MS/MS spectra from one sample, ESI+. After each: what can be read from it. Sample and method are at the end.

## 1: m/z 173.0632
[55.0552,26]|[57.0344,24]|[59.0501,34]|[61.0116,191] = C2H5S+|[67.0551,500] = C5H7+|[69.0707,22]|[71.0500,41] = C4H7O+|[71.0864,37]|[79.0550,37]|[81.0707,178] = C6H9+ loss of C2H4O2S|[83.0863,57] = C6H11+ loss of C2H2O2S|[85.0655,39]|[91.0550,28]|[93.0705,26]|[95.0861,94] = C7H11+ loss of CH2O2S|[97.0655,66] = C6H9O+ loss of C2H4OS|[99.0811,420] = C6H11O+ loss of C2H2OS|[109.1017,999] = C8H13+ loss of O2S|[111.0810,35]|[113.0602,29]|[119.0859,64]|[125.0601,631] = C7H9O2+ loss of CH4S|[127.0759,22]|[127.1120,35]|[137.0964,57]|[155.0709,25]|[155.1070,106]|[173.0631,77] = C8H13O2S+ precursor
Assignment: C8H13O2S+; most likely C8H12O2S as [M+H]+. No structure assigned. Retention 12.0 min.

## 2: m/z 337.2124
[72.0816,115] = C4H10N+|[81.0706,35]|[93.0704,30]|[95.0497,24]|[95.0861,63] = C7H11+|[107.0860,38]|[109.0654,24]|[109.1016,38]|[114.0918,250] = C6H12NO+|[119.0859,39]|[121.1016,31]|[133.1015,26]|[135.0809,20]|[137.0964,34]|[142.0865,32]|[150.1280,58] = C10H16N+|[165.0913,31]|[178.1230,78] = C11H16NO+|[181.0500,23]|[196.1335,999] = C11H18NO2+|[197.1366,23]
Assignment: Best ion formula, uncertain: C18H29N2O4+. Retention 12.2 min.

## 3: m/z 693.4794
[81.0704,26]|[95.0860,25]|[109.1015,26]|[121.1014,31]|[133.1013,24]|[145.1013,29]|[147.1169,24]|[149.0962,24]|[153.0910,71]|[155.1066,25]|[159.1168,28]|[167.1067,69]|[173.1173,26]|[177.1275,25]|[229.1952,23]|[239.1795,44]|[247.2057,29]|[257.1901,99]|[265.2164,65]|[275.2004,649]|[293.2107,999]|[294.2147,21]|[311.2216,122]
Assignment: The ion is C36H69O12+. Retention 12.6 min.

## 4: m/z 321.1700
[81.0707,78] = C6H9+|[93.0705,72] = C7H9+|[95.0499,72] = C6H7O+|[95.0863,78] = C7H11+|[107.0862,87] = C8H11+|[109.1016,90] = C8H13+|[119.0860,94] = C9H11+|[121.1017,260] = C9H13+|[123.0446,202] = C7H7O2+|[133.1016,95] = C10H13+|[135.1172,75] = C10H15+|[137.0965,74] = C9H13O+|[141.0550,117] = C7H9O3+|[145.1017,153] = C11H13+|[147.1171,67] = C11H15+|[153.0914,75] = C9H13O2+|[161.0965,147] = C11H13O+|[163.1121,446] = C11H15O+|[175.1122,112] = C12H15O+|[179.1070,89] = C11H15O2+|[181.1228,354] = C11H17O2+|[225.1279,73] = C16H17O+ loss of C2H8O4|[231.1746,65] = C16H23O+ loss of C2H2O4|[239.1435,115] = C17H19O+ loss of CH6O4|[243.1387,94] = C16H19O2+ loss of C2H6O3|[249.1294,101] = C18H17O+ loss of H8O4|[249.1855,842] = C16H25O2+ loss of C2O3|[250.1889,999]|[257.1542,229] = C17H21O2+ loss of CH2O2 + H2O|[261.1030,82]|[267.1388,376] = C18H19O2+ loss of 3 H2O|[267.1956,94]|[268.1996,144]|[285.1495,563] = C18H21O3+ loss of 2 H2O|[303.1600,500] = C18H23O4+ loss of H2O|[321.1701,377] = C18H25O5+ precursor
Assignment: C18H25O5+; most likely C18H24O5 as [M+H]+. No structure assigned. Retention 13.1 min.

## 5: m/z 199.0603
[55.0552,36]|[57.0709,77]|[67.0552,36]|[69.0707,178] = C5H9+|[71.0500,48] = C4H7O+|[79.0549,54] = C6H7+|[81.0707,96] = C6H9+|[83.0863,67] = C6H11+|[85.0655,143] = C5H9O+|[93.0706,107] = C7H9+|[95.0498,180] = C6H7O+|[95.0862,101]|[97.0653,70] = C6H9O+|[97.1018,62]|[99.0808,33]|[107.0860,102]|[109.1018,44]|[111.0809,47] = C7H11O+ loss of C2O4|[111.1173,145]|[121.1016,154]|[123.0445,233] = C7H7O2+ loss of C2H4O3|[123.0809,259]|[125.0963,33]|[135.1171,354]|[139.0755,38]|[139.1121,97]|[140.0471,999] = C7H8O3+•|[153.1277,144]|[155.0706,373] = C8H11O3+ loss of CO2|[163.1120,94]|[163.1488,50]|[167.0343,36]|[181.0502,53] = C9H9O4+ loss of H2O|[181.0877,36]|[181.1227,412]|[199.0605,48] = C9H11O5+ precursor
Assignment: [M+H]+ of C9H10O5; best candidate, uncertain: Syringic acid, COc1cc(C(=O)O)cc(OC)c1O. Retention 13.4 min.
Chance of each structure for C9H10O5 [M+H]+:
- 58% Syringic acid, COc1cc(C(=O)O)cc(OC)c1O
- 16% 3-Hydroxy-4,5-dimethoxybenzoic acid, COc1cc(C(=O)O)cc(O)c1OC
- 26% something else

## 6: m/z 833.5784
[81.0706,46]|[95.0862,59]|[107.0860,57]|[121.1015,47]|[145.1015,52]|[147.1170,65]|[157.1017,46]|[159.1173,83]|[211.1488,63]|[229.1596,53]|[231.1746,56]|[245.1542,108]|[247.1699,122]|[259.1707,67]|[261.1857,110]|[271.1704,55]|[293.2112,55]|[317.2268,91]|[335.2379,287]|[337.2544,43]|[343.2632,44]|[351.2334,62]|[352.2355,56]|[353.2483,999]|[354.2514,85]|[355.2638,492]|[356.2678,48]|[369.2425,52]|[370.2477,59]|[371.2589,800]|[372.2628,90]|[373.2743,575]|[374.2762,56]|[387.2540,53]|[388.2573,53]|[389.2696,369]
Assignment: Fragments with one fitting formula: 159.1173 C12H15+, 147.1170 C11H15+, 145.1015 C11H13+, 107.0860 C8H11+, 95.0862 C7H11+. Retention 12.9 min.

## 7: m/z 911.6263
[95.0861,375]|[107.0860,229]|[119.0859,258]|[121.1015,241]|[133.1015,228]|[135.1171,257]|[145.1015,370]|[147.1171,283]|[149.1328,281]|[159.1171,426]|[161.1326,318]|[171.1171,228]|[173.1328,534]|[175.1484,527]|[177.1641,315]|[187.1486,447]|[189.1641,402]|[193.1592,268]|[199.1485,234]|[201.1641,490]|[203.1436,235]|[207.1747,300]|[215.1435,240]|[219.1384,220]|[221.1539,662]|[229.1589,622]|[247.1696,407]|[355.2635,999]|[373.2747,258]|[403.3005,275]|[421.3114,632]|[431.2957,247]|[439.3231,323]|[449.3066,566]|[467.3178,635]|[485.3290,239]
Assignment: Fragments with one fitting formula: 173.1328 C13H17+, 171.1171 C13H15+, 161.1326 C12H17+, 159.1171 C12H15+, 149.1328 C11H17+, 147.1171 C11H15+, 145.1015 C11H13+, 135.1171 C10H15+, 133.1015 C10H13+, 121.1015 C9H13+, 119.0859 C9H11+, 107.0860 C8H11+, 95.0861 C7H11+. Retention 13.5 min.

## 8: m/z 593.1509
[137.0600,368] = C8H9O2+|[179.0707,341] = C10H11O3+|[181.0499,999] = C9H9O4+|[343.1664,21]|[344.1729,47]
Assignment: Best ion formula, uncertain: C27H29O15+. Retention 12.3 min.

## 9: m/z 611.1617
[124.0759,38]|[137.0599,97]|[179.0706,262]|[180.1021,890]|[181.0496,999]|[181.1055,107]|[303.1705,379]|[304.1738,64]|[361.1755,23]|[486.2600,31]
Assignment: Best ion formula, uncertain: C27H31O16+. Another ion of the same compound would help confirm this. Retention 12.3 min.

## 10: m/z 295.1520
[67.0552,490] = C5H7+|[69.0708,228] = C5H9+|[71.0864,666] = C5H11+|[79.0550,272] = C6H7+|[81.0706,642] = C6H9+|[83.0862,315] = C6H11+|[93.0706,525] = C7H9+|[95.0862,559] = C7H11+|[97.0654,246] = C6H9O+|[97.1018,473] = C7H13+|[99.0811,764] = C6H11O+|[105.0704,275] = C8H9+|[107.0861,538] = C8H11+|[109.1017,441] = C8H13+|[111.0810,236] = C7H11O+|[119.0860,309] = C9H11+|[121.1016,555] = C9H13+|[123.0421,862] = C5H8NaO2+|[123.0809,431] = C8H11O+|[125.0966,648] = C8H13O+|[133.1015,360] = C10H13+|[135.0809,215] = C9H11O+|[135.1172,511] = C10H15+|[137.0581,264] = C6H10NaO2+|[147.1173,315] = C11H15+|[149.1328,279] = C11H17+|[151.1122,683] = C10H15O+|[161.1328,341] = C12H17+|[163.1121,311] = C11H15O+|[179.1433,232] = C12H19O+|[181.0841,748] = C8H14NaO3+|[237.1112,253] = C11H18NaO4+ loss of C3H6O|[259.2065,218]|[277.1445,248]|[277.2168,999]|[295.1523,967] = C14H24NaO5+ precursor
Assignment: The ion is C14H24NaO5+. Another ion of the same compound would help confirm this. Retention 12.0 min.

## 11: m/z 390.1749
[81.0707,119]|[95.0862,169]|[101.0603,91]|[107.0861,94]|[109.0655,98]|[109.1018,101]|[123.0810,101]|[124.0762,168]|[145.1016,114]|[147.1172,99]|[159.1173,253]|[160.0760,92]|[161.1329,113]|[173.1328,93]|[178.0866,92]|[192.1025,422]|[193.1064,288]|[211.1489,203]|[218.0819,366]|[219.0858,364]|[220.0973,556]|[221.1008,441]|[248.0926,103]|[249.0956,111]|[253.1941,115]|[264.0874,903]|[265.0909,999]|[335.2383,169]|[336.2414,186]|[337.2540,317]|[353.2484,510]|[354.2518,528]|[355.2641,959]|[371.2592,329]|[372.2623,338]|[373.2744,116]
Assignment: Best ion formula, uncertain: C20H25N2O6+. The selected precursor is its M+1 isotope peak. Retention 13.1 min.

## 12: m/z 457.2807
[70.0659,54]|[81.0706,81] = C6H9+|[83.0863,39]|[85.0656,44] = C5H9O+|[93.0705,56] = C7H9+|[95.0862,79] = C7H11+|[97.0654,50] = C6H9O+|[107.0860,84] = C8H11+|[109.0653,171] = C7H9O+|[109.1017,77] = C8H13+|[111.0446,79] = C6H7O2+|[111.0811,34]|[119.0859,36]|[121.1016,196] = C9H13+|[123.0808,126] = C8H11O+|[123.1173,101] = C9H15+|[125.0966,49] = C8H13O+|[133.1018,38]|[135.0808,33]|[135.1169,36]|[139.1120,134] = C9H15O+|[145.1015,38]|[149.0966,44] = C10H13O+|[149.1327,215] = C11H17+|[159.1170,41] = C12H15+|[163.1122,42] = C11H15O+|[167.1069,178] = C10H15O2+|[167.1433,357] = C11H19O+|[169.0862,999] = C9H13O3+|[173.1327,37]|[185.1540,364] = C11H21O2+|[191.1068,46] = C12H15O2+|[209.1171,32]|[213.1243,51]|[227.1277,241] = C12H19O4+|[231.1583,50]
Assignment: Best ion formula, uncertain: C24H41O8+. Retention 13.3 min.

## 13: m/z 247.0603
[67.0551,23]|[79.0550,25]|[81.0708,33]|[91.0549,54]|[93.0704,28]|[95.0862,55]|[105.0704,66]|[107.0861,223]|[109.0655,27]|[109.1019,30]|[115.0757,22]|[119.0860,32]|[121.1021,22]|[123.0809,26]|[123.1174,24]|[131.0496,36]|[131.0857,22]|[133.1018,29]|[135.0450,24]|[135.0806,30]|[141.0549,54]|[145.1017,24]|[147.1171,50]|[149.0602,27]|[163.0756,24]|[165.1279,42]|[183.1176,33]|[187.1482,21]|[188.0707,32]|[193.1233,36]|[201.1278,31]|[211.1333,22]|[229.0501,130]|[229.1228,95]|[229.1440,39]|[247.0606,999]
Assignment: Best ion formula, uncertain: C13H11O5+. Retention 12.0 min.

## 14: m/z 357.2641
[67.0551,336] = C5H7+|[69.0344,349] = C4H5O+|[81.0342,231] = C5H5O+|[81.0706,999] = C6H9+|[83.0499,324] = C5H7O+|[85.0655,236] = C5H9O+|[93.0705,449] = C7H9+|[95.0498,401] = C6H7O+|[95.0862,640] = C7H11+|[97.0654,323] = C6H9O+|[99.0447,276] = C5H7O2+|[105.0705,233] = C8H9+|[107.0861,423] = C8H11+|[109.0653,416] = C7H9O+|[109.1017,569] = C8H13+|[111.0446,344] = C6H7O2+|[111.0810,319] = C7H11O+|[113.0603,310] = C6H9O2+|[119.0859,280] = C9H11+|[121.1016,910] = C9H13+|[123.1172,516] = C9H15+|[129.0550,245] = C6H9O3+|[133.1015,305] = C10H13+|[135.1171,444] = C10H15+|[137.0963,277] = C9H13O+|[137.1328,329] = C10H17+|[139.1121,286] = C9H15O+|[147.1172,533] = C11H15+|[149.1328,671] = C11H17+|[159.1172,440] = C12H15+|[177.1280,338] = C12H17O+|[195.1384,495] = C12H19O2+|[303.1602,245]|[303.2322,413] = C20H31O2+ loss of 3 H2O|[312.0872,222]|[321.2436,263] = C20H33O3+ loss of 2 H2O
Assignment: C20H37O5+; most likely C20H36O5 as [M+H]+. No structure assigned. Retention 12.0 min.

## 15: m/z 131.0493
[67.0551,51]|[71.0500,121]|[85.0291,29]|[85.0655,74]|[87.0047,24]|[88.0049,64]|[91.0549,26]|[95.0498,57]|[97.0104,22]|[103.0548,999] = C8H7+ loss of CO|[104.0581,21]|[113.0602,63]|[131.0495,461] = C9H7O+ precursor
Assignment: [M+H-H2O]+ of C9H8O2; a weak lead is Cinnamic acid, O=C(O)C=Cc1ccccc1 or something close to it. Retention 12.7 min.
Chance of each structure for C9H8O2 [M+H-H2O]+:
- 38% Cinnamic acid, O=C(O)C=Cc1ccccc1
- 62% something else

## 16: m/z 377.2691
[67.0551,59] = C5H7+|[81.0706,178] = C6H9+|[91.0548,50] = C7H7+|[93.0706,90] = C7H9+|[95.0861,149] = C7H11+|[105.0704,167] = C8H9+|[107.0860,137] = C8H11+|[109.1017,133] = C8H13+|[119.0859,88] = C9H11+|[121.1016,141] = C9H13+|[123.1173,58] = C9H15+|[131.0859,82] = C10H11+|[133.1015,158] = C10H13+|[135.1171,110] = C10H15+|[145.1015,153] = C11H13+|[147.1172,151] = C11H15+|[149.1329,63] = C11H17+|[159.1172,411] = C12H15+|[161.1330,181] = C12H17+|[171.1171,65] = C13H15+|[173.1328,141] = C13H17+|[175.1484,74] = C13H19+|[179.1071,57] = C11H15O2+|[185.1329,72] = C14H17+|[187.1150,62]|[193.1224,63] = C12H17O2+|[199.1486,141] = C15H19+|[213.1645,62] = C16H21+|[251.1795,64]|[269.1903,50]|[281.2266,134] = C21H29+ loss of C2H8O4|[299.2369,121] = C21H31O+ loss of C2H6O3|[305.2262,118]|[323.2374,327] = C23H31O+ loss of 3 H2O|[341.2481,999] = C23H33O2+ loss of 2 H2O|[359.2588,167] = C23H35O3+ loss of H2O
Assignment: [M+H-H2O]+ of C23H38O5; best candidate, uncertain: Norcholic acid, CC(CC(=O)O)C1CCC2C3C(O)CC4CC(O)CCC4(C)C3CC(O)C12C. Class: Steroids and steroid derivatives. Retention 12.8 min.
Chance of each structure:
- 57% Norcholic acid, CC(CC(=O)O)C1CCC2C3C(O)CC4CC(O)CCC4(C)C3CC(O)C12C as [M+H-H2O]+
- 6% Noravicholic acid, CC(CC(=O)O)C1C(O)CC2C3C(O)CC4CC(O)CCC4(C)C3CCC21C as [M+H-H2O]+
- 5% CC(CC(=O)O)C1CCC2C3C=CC4CC(O)CCC4(C)C3CC(O)C12C as [M+H]+
- 3% Norhyocholic acid, CC(CC(=O)O)C1CCC2C3C(O)C(O)C4CC(O)CCC4(C)C3CCC12C as [M+H-H2O]+
- 29% something else

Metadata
Sample origin: Mus musculus
Instrument: Q-Exactive
Study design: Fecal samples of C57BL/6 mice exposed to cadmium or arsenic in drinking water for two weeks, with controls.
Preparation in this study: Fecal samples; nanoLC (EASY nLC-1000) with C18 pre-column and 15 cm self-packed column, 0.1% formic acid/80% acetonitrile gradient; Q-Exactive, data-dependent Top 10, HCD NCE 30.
Run details: method: nanoLC Q-Exactive positive DDA; time: 2 weeks exposure; strain: C57BL/6; material: feces; medium: drinking water
Dataset: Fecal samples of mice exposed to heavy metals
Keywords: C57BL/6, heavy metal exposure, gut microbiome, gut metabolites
